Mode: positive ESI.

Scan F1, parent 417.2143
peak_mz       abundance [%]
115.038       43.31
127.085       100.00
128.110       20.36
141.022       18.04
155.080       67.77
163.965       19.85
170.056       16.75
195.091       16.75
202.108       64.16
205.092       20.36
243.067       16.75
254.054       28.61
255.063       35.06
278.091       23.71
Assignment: No annotation. Eluted at 3.4 min.

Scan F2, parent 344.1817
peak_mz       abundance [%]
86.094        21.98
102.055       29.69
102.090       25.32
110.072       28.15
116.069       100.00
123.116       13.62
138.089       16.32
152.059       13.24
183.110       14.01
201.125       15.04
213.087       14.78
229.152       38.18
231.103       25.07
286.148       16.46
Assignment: Tentative composition C15H26N3O6+. Eluted at 0.8 min.

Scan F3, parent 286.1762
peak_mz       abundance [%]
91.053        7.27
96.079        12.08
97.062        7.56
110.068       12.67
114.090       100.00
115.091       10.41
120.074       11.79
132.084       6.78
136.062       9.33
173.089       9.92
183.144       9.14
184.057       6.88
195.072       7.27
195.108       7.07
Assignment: Tentative composition C13H24N3O4+. This spectrum alone may not be enough to confirm it. Eluted at 0.8 min.

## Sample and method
Organism listed for the study: Homo sapiens
Instrument: maXis
Preparation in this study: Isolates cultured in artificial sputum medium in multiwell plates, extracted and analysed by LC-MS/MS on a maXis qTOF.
Medium: artificial sputum medium
Material: culture
Dataset: CF Strains ASM Media
Repository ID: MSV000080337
